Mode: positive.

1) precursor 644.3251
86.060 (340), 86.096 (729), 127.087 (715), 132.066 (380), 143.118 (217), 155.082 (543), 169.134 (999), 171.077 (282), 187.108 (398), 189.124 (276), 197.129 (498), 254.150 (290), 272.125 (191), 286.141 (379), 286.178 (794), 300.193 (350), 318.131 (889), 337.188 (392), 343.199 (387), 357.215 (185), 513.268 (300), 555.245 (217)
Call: C27H46N7O11+; most likely C27H45N7O11 as [M+H]+. No structure assigned. This scan alone may not settle the call. Confidence 0.79. RT 2.7 min.
Peak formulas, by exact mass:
  318.131: C13H16N7O3+
  286.178: C14H20N7+
  286.141: C13H16N7O+
  272.125: C12H14N7O+
  254.150: C12H20N3O3+
  197.129: C10H17N2O2+
  189.124: C8H17N2O3+
  187.108: C8H15N2O3+
  171.077: C7H11N2O3+
  169.134: C9H17N2O+
  155.082: C7H11N2O2+
  143.118: C7H15N2O+
  132.066: C5H10NO3+
  127.087: C6H11N2O+
  86.096: C5H12N+
  86.060: C4H8NO+

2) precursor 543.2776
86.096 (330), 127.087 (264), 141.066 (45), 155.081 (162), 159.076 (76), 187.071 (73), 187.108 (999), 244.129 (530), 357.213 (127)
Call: C23H39N6O9+; most likely C23H38N6O9 as [M+H]+. No structure assigned. This scan alone may not settle the call. Confidence 0.73. RT 2.7 min.
Peak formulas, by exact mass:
  244.129: C10H18N3O4+
  187.108: C8H15N2O3+
  187.071: C7H11N2O4+
  159.076: C6H11N2O3+
  155.081: C7H11N2O2+
  141.066: C6H9N2O2+
  127.087: C6H11N2O+
  86.096: C5H12N+

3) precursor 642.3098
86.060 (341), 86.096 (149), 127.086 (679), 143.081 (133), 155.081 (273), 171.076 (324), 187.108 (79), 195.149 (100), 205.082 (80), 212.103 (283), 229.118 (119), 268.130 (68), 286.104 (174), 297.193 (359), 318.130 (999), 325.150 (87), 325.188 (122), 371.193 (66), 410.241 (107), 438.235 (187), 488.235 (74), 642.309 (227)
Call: C27H44N7O11+; most likely C27H43N7O11 as [M+H]+. No structure assigned. Likely class: Polypeptides. This scan alone may not settle the call. Confidence 0.82. RT 2.6 min.
Peak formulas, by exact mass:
  642.309: C27H44N7O11+ (precursor)
  488.235: C20H34N5O9+
  410.241: C19H32N5O5+
  371.193: C16H27N4O6+
  325.188: C15H25N4O4+
  297.193: C14H25N4O3+
  229.118: C10H17N2O4+
  212.103: C9H14N3O3+
  205.082: C7H13N2O5+
  195.149: C11H19N2O+
  187.108: C8H15N2O3+
  171.076: C7H11N2O3+
  155.081: C7H11N2O2+
  143.081: C6H11N2O2+
  127.086: C6H11N2O+
  86.096: C5H12N+
  86.060: C4H8NO+

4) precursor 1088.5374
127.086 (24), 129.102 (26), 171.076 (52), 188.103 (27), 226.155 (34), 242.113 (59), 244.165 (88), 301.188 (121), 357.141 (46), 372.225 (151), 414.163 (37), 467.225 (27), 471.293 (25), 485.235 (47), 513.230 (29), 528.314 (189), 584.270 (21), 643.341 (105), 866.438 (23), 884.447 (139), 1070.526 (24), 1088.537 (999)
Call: Precursor loses H2O to 1070.526. Small ions: 171.076 C7H11N2O3+. No confident formula. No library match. RT 2.9 min.

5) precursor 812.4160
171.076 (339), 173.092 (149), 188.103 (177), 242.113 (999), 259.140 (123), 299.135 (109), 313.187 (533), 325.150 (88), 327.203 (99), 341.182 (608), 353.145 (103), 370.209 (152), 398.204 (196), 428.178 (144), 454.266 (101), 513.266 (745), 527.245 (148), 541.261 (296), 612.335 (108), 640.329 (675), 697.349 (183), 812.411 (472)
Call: Tentative composition C35H58N9O13+. Confidence 0.56. RT 2.9 min.
Peak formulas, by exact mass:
  812.411: C35H58N9O13+ (precursor)
  697.349: C30H49N8O11+
  259.140: C10H19N4O4+
  242.113: C10H16N3O4+
  188.103: C7H14N3O3+
  173.092: C7H13N2O3+
  171.076: C7H11N2O3+

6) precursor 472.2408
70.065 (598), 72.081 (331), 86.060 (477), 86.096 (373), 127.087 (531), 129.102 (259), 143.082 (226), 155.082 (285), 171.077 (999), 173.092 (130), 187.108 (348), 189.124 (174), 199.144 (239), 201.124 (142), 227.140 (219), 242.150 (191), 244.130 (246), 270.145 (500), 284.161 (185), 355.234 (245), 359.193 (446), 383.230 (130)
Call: Tentative composition C20H34N5O8+. Confidence 0.76. RT 2.9 min.
Peak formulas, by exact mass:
  383.230: C18H31N4O5+ loss of C2H3NO3
  359.193: C15H27N4O6+
  355.234: C17H31N4O4+
  284.161: C13H22N3O4+
  270.145: C12H20N3O4+
  244.130: C10H18N3O4+
  242.150: C11H20N3O3+
  227.140: C11H19N2O3+
  201.124: C9H17N2O3+
  199.144: C10H19N2O2+
  189.124: C8H17N2O3+
  187.108: C8H15N2O3+
  173.092: C7H13N2O3+
  171.077: C7H11N2O3+
  155.082: C7H11N2O2+
  143.082: C6H11N2O2+
  129.102: C6H13N2O+
  127.087: C6H11N2O+
  86.096: C5H12N+
  86.060: C4H8NO+
  72.081: C4H10N+
  70.065: C4H8N+

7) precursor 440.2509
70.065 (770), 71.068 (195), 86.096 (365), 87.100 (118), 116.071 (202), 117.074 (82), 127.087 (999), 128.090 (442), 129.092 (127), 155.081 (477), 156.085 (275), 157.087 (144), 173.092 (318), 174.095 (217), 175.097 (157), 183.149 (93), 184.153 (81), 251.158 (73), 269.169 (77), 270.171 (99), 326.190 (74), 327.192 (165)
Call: [M+H]+ of C20H33N5O6; a weak lead is CCC(C)C(NC(=O)C1CCCN1C(=O)CN)C(=O)NCC(=O)N1CCCC1C(=O)O or something close to it. Likely class: Polypeptides. Confidence 0.50. RT 2.9 min.
Candidates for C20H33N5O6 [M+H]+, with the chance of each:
  CCC(C)C(NC(=O)C1CCCN1C(=O)CN)C(=O)NCC(=O)N1CCCC1C(=O)O, p=18%
  CC(C)CC(NC(=O)C1CCCN1C(=O)CN)C(=O)NCC(=O)N1CCCC1C(=O)O, p=6%
  something else, p=76%
Peak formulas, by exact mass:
  327.192: C16H27N2O5+
  183.149: C10H19N2O+
  173.092: C7H13N2O3+
  155.081: C7H11N2O2+
  127.087: C6H11N2O+
  116.071: C5H10NO2+
  86.096: C5H12N+
  70.065: C4H8N+

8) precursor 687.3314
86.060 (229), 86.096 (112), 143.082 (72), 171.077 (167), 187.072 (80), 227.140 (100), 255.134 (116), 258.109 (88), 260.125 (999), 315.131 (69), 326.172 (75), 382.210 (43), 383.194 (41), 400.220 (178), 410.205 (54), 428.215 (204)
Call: Small ions: 171.077 C7H11N2O3+, 143.082 C6H11N2O2+, 86.096 C5H12N+, 86.060 C4H8NO+. No confident formula. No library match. RT 2.7 min.

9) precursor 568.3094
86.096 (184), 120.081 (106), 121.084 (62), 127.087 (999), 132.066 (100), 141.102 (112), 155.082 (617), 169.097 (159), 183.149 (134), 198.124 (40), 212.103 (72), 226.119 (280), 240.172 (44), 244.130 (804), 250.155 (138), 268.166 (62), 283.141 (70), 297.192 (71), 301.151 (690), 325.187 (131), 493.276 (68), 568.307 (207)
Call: C25H42N7O8+; most likely C25H41N7O8 as [M+H]+. No structure assigned. Likely class: Polypeptides. Confidence 0.77. RT 2.8 min.
Peak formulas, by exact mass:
  568.307: C25H42N7O8+ (precursor)
  493.276: C23H37N6O6+ loss of C2H5NO2
  325.187: C15H25N4O4+
  301.151: C12H21N4O5+
  297.192: C14H25N4O3+
  283.141: C12H19N4O4+
  268.166: C13H22N3O3+
  250.155: C13H20N3O2+
  244.130: C10H18N3O4+
  240.172: C12H22N3O2+
  226.119: C10H16N3O3+
  212.103: C9H14N3O3+
  198.124: C9H16N3O2+
  183.149: C10H19N2O+
  169.097: C8H13N2O2+
  155.082: C7H11N2O2+
  141.102: C7H13N2O+
  132.066: C5H10NO3+
  127.087: C6H11N2O+
  120.081: C8H10N+
  86.096: C5H12N+

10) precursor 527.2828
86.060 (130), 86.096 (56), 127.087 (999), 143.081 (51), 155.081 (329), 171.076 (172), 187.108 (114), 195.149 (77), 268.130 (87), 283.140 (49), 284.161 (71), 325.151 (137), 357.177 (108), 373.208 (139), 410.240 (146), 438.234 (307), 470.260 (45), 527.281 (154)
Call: C23H39N6O8+; most likely C23H38N6O8 as [M+H]+. No structure assigned. Confidence 0.89. RT 2.7 min.
Peak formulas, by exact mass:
  527.281: C23H39N6O8+ (precursor)
  470.260: C21H36N5O7+ loss of C2H3NO
  438.234: C20H32N5O6+ loss of C3H7NO2
  410.240: C19H32N5O5+
  373.208: C16H29N4O6+
  357.177: C15H25N4O6+
  325.151: C14H21N4O5+
  284.161: C13H22N3O4+
  283.140: C12H19N4O4+
  268.130: C12H18N3O4+
  195.149: C11H19N2O+
  187.108: C8H15N2O3+
  171.076: C7H11N2O3+
  155.081: C7H11N2O2+
  143.081: C6H11N2O2+
  127.087: C6H11N2O+
  86.096: C5H12N+
  86.060: C4H8NO+

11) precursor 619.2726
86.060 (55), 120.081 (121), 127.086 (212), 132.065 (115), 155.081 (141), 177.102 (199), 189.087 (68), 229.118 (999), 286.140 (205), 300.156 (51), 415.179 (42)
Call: Small ions: 155.081 C7H11N2O2+, 132.065 C5H10NO3+, 127.086 C6H11N2O+, 120.081 C8H10N+, 86.060 C4H8NO+. No confident formula. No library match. RT 2.8 min.

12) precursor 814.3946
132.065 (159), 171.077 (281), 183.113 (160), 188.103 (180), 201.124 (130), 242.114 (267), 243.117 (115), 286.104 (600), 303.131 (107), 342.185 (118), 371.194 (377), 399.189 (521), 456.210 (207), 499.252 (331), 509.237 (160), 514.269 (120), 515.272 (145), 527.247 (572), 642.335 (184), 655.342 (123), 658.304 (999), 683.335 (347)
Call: Small ions: 171.077 C7H11N2O3+, 132.065 C5H10NO3+. No confident formula. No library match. RT 2.9 min.

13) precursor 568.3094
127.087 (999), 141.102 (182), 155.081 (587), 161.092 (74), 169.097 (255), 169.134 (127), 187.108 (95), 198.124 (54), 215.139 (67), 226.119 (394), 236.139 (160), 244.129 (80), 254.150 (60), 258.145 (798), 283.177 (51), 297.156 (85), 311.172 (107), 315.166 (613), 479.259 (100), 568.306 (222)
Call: Tentative composition C25H42N7O8+. Confidence 0.55. RT 2.7 min.
Peak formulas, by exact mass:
  568.306: C25H42N7O8+ (precursor)
  315.166: C13H23N4O5+
  311.172: C14H23N4O4+
  283.177: C13H23N4O3+
  258.145: C11H20N3O4+
  254.150: C12H20N3O3+
  244.129: C10H18N3O4+
  236.139: C12H18N3O2+
  226.119: C10H16N3O3+
  215.139: C10H19N2O3+
  198.124: C9H16N3O2+
  187.108: C8H15N2O3+
  169.134: C9H17N2O+
  169.097: C8H13N2O2+
  161.092: C6H13N2O3+
  155.081: C7H11N2O2+
  141.102: C7H13N2O+
  127.087: C6H11N2O+

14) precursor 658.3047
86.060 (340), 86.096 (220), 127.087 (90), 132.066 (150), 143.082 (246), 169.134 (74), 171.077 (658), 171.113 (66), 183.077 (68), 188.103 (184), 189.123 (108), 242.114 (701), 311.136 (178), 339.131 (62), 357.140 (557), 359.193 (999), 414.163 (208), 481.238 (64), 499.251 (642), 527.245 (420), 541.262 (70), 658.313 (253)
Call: C27H44N7O12+; most likely C27H43N7O12 as [M+H]+. No structure assigned. Confidence 0.77. RT 2.6 min.
Peak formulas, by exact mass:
  541.262: C23H37N6O9+
  527.245: C22H35N6O9+
  481.238: C20H37N2O11+
  414.163: C16H24N5O8+
  339.131: C14H19N4O6+
  311.136: C13H19N4O5+
  189.123: C8H17N2O3+
  188.103: C7H14N3O3+
  183.077: C8H11N2O3+
  171.113: C8H15N2O2+
  171.077: C7H11N2O3+
  169.134: C9H17N2O+
  143.082: C6H11N2O2+
  132.066: C5H10NO3+
  127.087: C6H11N2O+
  86.096: C5H12N+
  86.060: C4H8NO+

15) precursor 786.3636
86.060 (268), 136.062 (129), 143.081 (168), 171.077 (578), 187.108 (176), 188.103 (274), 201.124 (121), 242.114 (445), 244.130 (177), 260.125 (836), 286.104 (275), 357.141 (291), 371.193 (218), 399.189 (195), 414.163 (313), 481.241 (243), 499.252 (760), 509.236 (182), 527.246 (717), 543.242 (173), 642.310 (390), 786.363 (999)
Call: Small ions: 171.077 C7H11N2O3+, 143.081 C6H11N2O2+, 136.062 C5H6N5+, 86.060 C4H8NO+. Commonly read as 136.062 (protonated adenine), though other structures fit. No confident formula. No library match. RT 2.7 min.

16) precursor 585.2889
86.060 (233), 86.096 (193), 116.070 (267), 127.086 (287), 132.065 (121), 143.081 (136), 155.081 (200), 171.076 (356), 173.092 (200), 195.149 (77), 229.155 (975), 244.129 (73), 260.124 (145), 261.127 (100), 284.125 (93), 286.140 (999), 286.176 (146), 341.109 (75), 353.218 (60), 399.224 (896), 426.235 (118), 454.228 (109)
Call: C25H41N6O10+; most likely C25H40N6O10 as [M+H]+. No structure assigned. Confidence 0.71. RT 2.8 min.
Peak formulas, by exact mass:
  454.228: C20H32N5O7+
  341.109: C13H17N4O7+
  286.176: C13H24N3O4+
  286.140: C12H20N3O5+
  284.125: C12H18N3O5+
  261.127: C19H17O+
  260.124: C10H18N3O5+
  244.129: C10H18N3O4+
  229.155: C11H21N2O3+
  195.149: C11H19N2O+
  173.092: C7H13N2O3+
  171.076: C7H11N2O3+
  155.081: C7H11N2O2+
  143.081: C6H11N2O2+
  132.065: C5H10NO3+
  127.086: C6H11N2O+
  116.070: C5H10NO2+
  86.096: C5H12N+
  86.060: C4H8NO+

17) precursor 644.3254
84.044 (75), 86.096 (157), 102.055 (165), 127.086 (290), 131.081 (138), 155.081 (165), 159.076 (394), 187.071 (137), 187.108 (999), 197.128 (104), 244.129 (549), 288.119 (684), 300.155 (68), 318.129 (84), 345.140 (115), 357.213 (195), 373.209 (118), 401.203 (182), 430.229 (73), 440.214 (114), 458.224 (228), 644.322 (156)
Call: C27H46N7O11+; most likely C27H45N7O11 as [M+H]+. No structure assigned. This scan alone may not settle the call. Confidence 0.75. RT 2.7 min.
Peak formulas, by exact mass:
  644.322: C27H46N7O11+ (precursor)
  458.224: C19H32N5O8+
  373.209: C16H29N4O6+
  318.129: C12H20N3O7+
  300.155: C13H22N3O5+
  244.129: C10H18N3O4+
  197.128: C10H17N2O2+
  187.108: C8H15N2O3+
  187.071: C7H11N2O4+
  159.076: C6H11N2O3+
  155.081: C7H11N2O2+
  131.081: C5H11N2O2+
  127.086: C6H11N2O+
  102.055: C4H8NO2+
  86.096: C5H12N+
  84.044: C4H6NO+

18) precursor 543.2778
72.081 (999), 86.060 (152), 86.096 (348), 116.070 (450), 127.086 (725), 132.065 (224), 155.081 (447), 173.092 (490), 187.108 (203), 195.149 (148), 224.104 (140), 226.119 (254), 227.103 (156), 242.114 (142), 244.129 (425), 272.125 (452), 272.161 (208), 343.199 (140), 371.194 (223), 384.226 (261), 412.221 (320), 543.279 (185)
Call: Small ions: 173.092 C7H13N2O3+, 155.081 C7H11N2O2+, 132.065 C5H10NO3+, 127.086 C6H11N2O+, 116.070 C5H10NO2+, 86.096 C5H12N+, 86.060 C4H8NO+, 72.081 C4H10N+. Commonly read as 86.096 (leucine or isoleucine immonium), though other structures fit. No confident formula. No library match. RT 2.9 min.

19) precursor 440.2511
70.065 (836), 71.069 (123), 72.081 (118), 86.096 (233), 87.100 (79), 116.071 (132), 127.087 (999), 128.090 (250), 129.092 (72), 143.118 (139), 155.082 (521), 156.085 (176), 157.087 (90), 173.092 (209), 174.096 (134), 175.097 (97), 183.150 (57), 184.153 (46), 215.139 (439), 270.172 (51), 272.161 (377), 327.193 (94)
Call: [M+H]+ of C20H33N5O6; a weak lead is CC(C)CC(NC(=O)C1CCCN1C(=O)CN)C(=O)NCC(=O)N1CCCC1C(=O)O or something close to it. Likely class: Polypeptides. Confidence 0.50. RT 2.9 min.
Peak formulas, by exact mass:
  272.161: C12H22N3O4+
  215.139: C10H19N2O3+
  183.150: C10H19N2O+
  173.092: C7H13N2O3+
  155.082: C7H11N2O2+
  143.118: C7H15N2O+
  127.087: C6H11N2O+
  116.071: C5H10NO2+
  86.096: C5H12N+
  72.081: C4H10N+
  70.065: C4H8N+

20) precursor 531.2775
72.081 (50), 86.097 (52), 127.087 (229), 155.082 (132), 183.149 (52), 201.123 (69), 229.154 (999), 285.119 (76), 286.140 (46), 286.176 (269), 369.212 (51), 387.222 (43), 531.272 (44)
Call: C22H39N6O9+; most likely C22H38N6O9 as [M+H]+. No structure assigned. Likely class: Polypeptides. This scan alone may not settle the call. Confidence 0.85. RT 2.8 min.
Peak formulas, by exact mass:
  531.272: C22H39N6O9+ (precursor)
  369.212: C16H33O9+
  286.176: C13H24N3O4+
  286.140: C12H20N3O5+
  229.154: C11H21N2O3+
  201.123: C9H17N2O3+
  183.149: C10H19N2O+
  155.082: C7H11N2O2+
  127.087: C6H11N2O+
  86.097: C5H12N+
  72.081: C4H10N+

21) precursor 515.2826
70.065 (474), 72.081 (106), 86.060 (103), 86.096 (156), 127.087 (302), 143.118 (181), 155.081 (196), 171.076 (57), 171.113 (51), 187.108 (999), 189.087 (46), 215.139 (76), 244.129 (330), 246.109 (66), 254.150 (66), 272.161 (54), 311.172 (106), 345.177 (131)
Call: C22H39N6O8+; most likely C22H38N6O8 as [M+H]+. No structure assigned. This scan alone may not settle the call. Confidence 0.72. RT 2.8 min.
Peak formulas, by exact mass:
  345.177: C14H25N4O6+
  311.172: C14H23N4O4+
  272.161: C12H22N3O4+
  254.150: C12H20N3O3+
  246.109: C9H16N3O5+
  244.129: C10H18N3O4+
  215.139: C10H19N2O3+
  189.087: C7H13N2O4+
  187.108: C8H15N2O3+
  171.113: C8H15N2O2+
  171.076: C7H11N2O3+
  155.081: C7H11N2O2+
  143.118: C7H15N2O+
  127.087: C6H11N2O+
  86.096: C5H12N+
  86.060: C4H8NO+
  72.081: C4H10N+
  70.065: C4H8N+

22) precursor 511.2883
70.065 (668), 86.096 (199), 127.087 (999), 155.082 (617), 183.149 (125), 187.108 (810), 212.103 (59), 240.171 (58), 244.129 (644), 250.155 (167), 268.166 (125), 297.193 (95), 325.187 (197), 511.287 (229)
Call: Tentative composition C23H39N6O7+. Confidence 0.58. RT 2.9 min.
Candidates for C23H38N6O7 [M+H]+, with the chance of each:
  CC(C)CC(NC(=O)C1CCCN1C(=O)CN)C(=O)NCC(=O)N1CCCC1C(=O)NC(C)C(=O)O (in silico), p=10%
  something else, p=90%
Peak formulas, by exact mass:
  511.287: C23H39N6O7+ (precursor)
  325.187: C15H25N4O4+
  297.193: C14H25N4O3+
  268.166: C13H22N3O3+
  250.155: C13H20N3O2+
  244.129: C10H18N3O4+
  240.171: C12H22N3O2+
  212.103: C9H14N3O3+
  187.108: C8H15N2O3+
  183.149: C10H19N2O+
  155.082: C7H11N2O2+
  127.087: C6H11N2O+
  86.096: C5H12N+
  70.065: C4H8N+

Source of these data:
Source: Burkholderia
Instrument: Orbitrap ID-X
Method: Orbitrap ID-X LC-MS/MS
Extract: methanol pellet extraction
Medium: 2S4G
Project: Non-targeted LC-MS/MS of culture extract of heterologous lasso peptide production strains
